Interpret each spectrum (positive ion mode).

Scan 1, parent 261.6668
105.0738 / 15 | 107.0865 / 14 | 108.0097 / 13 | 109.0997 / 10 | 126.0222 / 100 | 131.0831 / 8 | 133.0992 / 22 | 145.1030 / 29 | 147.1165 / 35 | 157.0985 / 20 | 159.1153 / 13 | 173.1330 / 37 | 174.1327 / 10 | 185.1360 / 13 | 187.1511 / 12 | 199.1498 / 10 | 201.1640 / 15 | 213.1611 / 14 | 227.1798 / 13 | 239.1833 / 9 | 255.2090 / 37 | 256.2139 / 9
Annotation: Unassigned. Observed at 4.7 min.

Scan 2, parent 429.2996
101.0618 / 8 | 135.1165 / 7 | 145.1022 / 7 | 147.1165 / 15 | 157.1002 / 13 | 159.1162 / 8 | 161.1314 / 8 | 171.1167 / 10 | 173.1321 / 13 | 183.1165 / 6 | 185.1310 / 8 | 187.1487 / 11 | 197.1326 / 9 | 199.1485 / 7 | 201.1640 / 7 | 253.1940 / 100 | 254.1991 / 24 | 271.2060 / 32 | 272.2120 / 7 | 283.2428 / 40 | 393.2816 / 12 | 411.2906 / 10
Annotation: The ion is C27H41O4+. Observed at 4.6 min.

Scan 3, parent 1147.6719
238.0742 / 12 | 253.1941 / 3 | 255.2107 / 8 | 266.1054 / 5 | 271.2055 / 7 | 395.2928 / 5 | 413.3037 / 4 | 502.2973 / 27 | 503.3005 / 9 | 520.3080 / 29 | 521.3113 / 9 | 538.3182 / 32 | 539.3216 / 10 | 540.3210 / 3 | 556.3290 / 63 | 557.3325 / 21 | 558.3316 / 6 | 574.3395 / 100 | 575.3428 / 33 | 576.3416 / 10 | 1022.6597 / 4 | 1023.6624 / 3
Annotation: The ion is C58H103N2O16S2+. Some main peaks are unassigned, so the spectrum may be mixed. Observed at 4.2 min.

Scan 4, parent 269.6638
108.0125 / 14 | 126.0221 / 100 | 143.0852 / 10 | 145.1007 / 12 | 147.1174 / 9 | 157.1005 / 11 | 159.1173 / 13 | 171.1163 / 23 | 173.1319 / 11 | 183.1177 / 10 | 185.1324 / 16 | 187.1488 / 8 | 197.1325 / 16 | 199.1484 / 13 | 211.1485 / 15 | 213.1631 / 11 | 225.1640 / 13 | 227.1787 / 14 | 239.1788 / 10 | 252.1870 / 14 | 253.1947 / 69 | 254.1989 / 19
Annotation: No confident match or formula. Observed at 4.3 min.

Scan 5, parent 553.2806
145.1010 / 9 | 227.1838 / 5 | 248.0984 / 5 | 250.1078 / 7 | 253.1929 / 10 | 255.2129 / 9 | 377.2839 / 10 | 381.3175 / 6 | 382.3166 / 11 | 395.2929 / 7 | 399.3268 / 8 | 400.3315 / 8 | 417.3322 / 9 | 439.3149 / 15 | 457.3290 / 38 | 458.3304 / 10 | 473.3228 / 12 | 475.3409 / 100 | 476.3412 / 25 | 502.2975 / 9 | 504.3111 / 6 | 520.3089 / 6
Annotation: Ion C27H46NaO8S+, likely [M+Na]+ of C27H46O8S; structure open. Some main peaks are unassigned, so the spectrum may be mixed. Observed at 4.7 min.

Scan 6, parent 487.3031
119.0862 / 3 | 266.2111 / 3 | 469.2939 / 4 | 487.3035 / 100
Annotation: Best ion formula, uncertain: C27H44NaO6+. Class: Steroids and steroid derivatives. Observed at 4.7 min.
Annotated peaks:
- 487.3035 = C27H44NaO6+ precursor
- 469.2939 = C27H42NaO5+ loss of H2O
- 119.0862 = C9H11+
Structure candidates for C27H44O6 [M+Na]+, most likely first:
- 0.30 Ecdysone, CC(C(O)CCC(C)(C)O)C1CCC2(O)C3=CC(=O)C4CC(O)C(O)CC4(C)C3CCC12C
- 0.06 2-Deoxy-20-hydroxyecdysone, CC(C)(O)CCC(O)C(C)(O)C1CCC2(O)C3=CC(=O)C4CC(O)CCC4(C)C3CCC12C
- 0.64 something else

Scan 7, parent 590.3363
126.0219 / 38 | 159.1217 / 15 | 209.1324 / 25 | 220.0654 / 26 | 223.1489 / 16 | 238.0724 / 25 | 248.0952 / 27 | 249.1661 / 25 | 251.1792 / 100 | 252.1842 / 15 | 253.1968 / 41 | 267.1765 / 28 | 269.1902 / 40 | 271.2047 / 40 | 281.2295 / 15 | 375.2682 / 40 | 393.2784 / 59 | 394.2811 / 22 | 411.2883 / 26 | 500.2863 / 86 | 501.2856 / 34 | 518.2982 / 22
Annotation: Best ion formula, uncertain: C29H52NO9S+. Observed at 3.6 min.
Annotated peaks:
- 500.2863 = C25H42NO9+ loss of C4H10S
- 411.2883 = C27H39O3+
- 393.2784 = C27H37O2+
- 375.2682 = C27H35O+
- 281.2295 = C18H33S+
- 271.2047 = C19H27O+
- 269.1902 = C19H25O+
- 251.1792 = C19H23+
- 248.0952 = C10H18NO4S+
- 223.1489 = C17H19+
- 209.1324 = C16H17+
- 126.0219 = C2H8NO3S+

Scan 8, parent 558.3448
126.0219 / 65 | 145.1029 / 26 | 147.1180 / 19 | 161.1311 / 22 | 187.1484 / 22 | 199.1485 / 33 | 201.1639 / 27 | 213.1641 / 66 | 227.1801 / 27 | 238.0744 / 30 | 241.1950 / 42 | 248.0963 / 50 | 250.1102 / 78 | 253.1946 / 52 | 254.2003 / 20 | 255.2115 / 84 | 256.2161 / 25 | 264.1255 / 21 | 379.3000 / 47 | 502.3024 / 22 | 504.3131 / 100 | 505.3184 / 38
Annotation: [M+H]+ of C29H51NO7S; a weak lead is CC(CCCC(C)C1CCC2C3C(O)CC4CC(O)CCC4(C)C3CC(O)C12C)C(=O)NCCS(=O)(=O)O or something close to it. Class: Steroids and steroid derivatives. Observed at 4.2 min.
Annotated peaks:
- 504.3131 = C29H46NO4S+ loss of 3 H2O
- 379.3000 = C27H39O+
- 264.1255 = C11H22NO4S+
- 255.2115 = C19H27+
- 253.1946 = C19H25+
- 250.1102 = C10H20NO4S+
- 241.1950 = C18H25+
- 238.0744 = C8H16NO5S+
- 227.1801 = C17H23+
- 213.1641 = C16H21+
- 201.1639 = C15H21+
- 199.1485 = C15H19+
- 187.1484 = C14H19+
- 126.0219 = C2H8NO3S+
Structure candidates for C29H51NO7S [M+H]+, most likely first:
- 0.27 CC(CCCC(C)C1CCC2C3C(O)CC4CC(O)CCC4(C)C3CC(O)C12C)C(=O)NCCS(=O)(=O)O
- 0.06 CC(CCCC(C)C1C(O)CC2C3C(O)CC4CC(O)CCC4(C)C3CCC21C)C(=O)NCCS(=O)(=O)O (in silico)
- 0.05 CC(CCCC(C)C1CCC2C3C(O)CC4CC(O)CC(O)C4(C)C3CCC12C)C(=O)NCCS(=O)(=O)O
- 0.62 something else

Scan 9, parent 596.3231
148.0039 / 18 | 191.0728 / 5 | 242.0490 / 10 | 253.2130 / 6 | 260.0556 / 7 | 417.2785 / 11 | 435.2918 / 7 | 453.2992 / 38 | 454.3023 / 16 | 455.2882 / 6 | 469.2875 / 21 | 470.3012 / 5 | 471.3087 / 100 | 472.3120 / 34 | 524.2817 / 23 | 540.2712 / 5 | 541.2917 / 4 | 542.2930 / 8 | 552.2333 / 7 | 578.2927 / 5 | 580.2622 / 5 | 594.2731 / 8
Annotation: [M+Na]+ of C29H51NO8S; a weak lead is CC(CCC(O)C(C)C(=O)NCCS(=O)(=O)O)C1CCC2C3C(O)CC4CC(O)CCC4(C)C3CC(O)C12C or something close to it. Class: Steroids and steroid derivatives. Observed at 4.2 min.
Annotated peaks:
- 471.3087 = C27H44NaO5+
- 417.2785 = C24H42NaO2S+
- 253.2130 = C14H30NaO2+
- 242.0490 = C10H12NO4S+
- 148.0039 = C2H7NNaO3S+

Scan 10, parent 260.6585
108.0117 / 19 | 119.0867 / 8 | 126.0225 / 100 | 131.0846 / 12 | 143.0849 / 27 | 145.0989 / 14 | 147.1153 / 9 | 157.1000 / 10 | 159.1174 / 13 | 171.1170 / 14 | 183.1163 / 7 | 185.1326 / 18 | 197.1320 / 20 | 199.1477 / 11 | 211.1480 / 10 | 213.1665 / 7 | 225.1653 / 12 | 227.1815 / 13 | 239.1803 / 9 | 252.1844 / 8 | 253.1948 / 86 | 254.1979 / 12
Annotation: Unknown. Observed at 4.2 min.

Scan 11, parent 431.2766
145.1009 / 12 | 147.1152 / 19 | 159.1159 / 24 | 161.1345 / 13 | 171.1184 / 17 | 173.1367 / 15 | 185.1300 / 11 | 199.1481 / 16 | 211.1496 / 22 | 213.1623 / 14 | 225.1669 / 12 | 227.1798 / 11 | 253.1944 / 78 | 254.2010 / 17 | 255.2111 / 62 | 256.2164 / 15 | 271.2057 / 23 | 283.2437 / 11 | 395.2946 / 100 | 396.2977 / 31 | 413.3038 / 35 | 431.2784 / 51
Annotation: Best ion formula, uncertain: C24H40NaO5+. Observed at 4.9 min.

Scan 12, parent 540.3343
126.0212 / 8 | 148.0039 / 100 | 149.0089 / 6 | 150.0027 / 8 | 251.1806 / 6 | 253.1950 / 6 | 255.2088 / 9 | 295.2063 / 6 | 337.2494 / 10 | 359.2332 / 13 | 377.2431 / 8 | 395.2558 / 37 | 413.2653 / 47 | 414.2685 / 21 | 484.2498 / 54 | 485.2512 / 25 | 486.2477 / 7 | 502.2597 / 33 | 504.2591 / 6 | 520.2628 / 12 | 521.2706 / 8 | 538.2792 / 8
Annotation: The ion is C29H50NO6S+. This ion alone may not settle the call. Observed at 4.2 min.

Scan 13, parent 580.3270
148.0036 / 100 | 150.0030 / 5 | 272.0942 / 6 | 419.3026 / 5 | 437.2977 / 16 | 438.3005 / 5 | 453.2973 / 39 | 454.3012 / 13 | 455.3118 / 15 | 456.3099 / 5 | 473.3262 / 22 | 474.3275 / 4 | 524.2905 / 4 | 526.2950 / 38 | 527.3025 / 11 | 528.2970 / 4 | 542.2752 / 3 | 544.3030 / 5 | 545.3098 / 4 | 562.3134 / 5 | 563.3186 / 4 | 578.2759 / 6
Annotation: Ion C29H51NNaO7S+, likely [M+Na]+ of C29H51NO7S; structure open. A better scan would help confirm this. Observed at 4.6 min.
Annotated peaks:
- 455.3118 = C27H44NaO4+
- 272.0942 = C12H18NO4S+
- 150.0030 = C3H4NO6+
Structure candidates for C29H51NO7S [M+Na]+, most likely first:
- 0.16 CC(CCCC(C)C1CCC2C3C(O)CC4CC(O)CCC4(C)C3CC(O)C12C)C(=O)NCCS(=O)(=O)O
- 0.03 CC(CCCC(C)C1CCC2C3C(O)CC4CC(O)CC(O)C4(C)C3CCC12C)C(=O)NCCS(=O)(=O)O
- 0.81 something else

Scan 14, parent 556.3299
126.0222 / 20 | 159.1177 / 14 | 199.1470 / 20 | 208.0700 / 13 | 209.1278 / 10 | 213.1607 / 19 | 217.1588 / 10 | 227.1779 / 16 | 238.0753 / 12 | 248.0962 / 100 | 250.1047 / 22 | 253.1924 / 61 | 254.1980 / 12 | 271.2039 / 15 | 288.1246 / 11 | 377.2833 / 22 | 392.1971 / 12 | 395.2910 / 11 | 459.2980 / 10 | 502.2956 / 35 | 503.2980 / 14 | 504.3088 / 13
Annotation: Ion C29H50NO7S+, likely [M+H]+ of C29H49NO7S; structure open. Observed at 4.1 min.

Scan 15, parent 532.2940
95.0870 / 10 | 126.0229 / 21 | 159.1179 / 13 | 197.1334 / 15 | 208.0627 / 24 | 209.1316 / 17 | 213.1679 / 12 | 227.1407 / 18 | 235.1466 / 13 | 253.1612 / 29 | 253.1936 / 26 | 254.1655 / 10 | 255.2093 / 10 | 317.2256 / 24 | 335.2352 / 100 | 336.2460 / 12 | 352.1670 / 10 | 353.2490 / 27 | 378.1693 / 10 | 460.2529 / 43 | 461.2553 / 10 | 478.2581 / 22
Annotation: Ion C26H46NO8S+, likely [M+H]+ of C26H45NO8S; structure open. Observed at 3.9 min.

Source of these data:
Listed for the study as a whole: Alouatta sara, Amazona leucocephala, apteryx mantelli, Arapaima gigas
Acquired on: maXis
Sample: extract: methanol, 6x diluted; method: Kinetex Polar C18, qTOF maXis, positive mode
Title: FB-IIN-GNPS Bile acids animal extracts 88 pos
